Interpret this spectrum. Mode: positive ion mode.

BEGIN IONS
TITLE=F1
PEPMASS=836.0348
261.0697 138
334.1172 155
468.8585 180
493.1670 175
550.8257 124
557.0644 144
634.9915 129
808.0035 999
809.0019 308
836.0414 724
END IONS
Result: Mass differences fit C2H4 to 808.0035. tR 1.8 min.

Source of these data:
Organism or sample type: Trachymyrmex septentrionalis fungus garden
Instrument: maXis
Material: fungus garden
Method: C18 reversed phase, ESI, maXis Q-TOF
Extract: dichloromethane/methanol
Project: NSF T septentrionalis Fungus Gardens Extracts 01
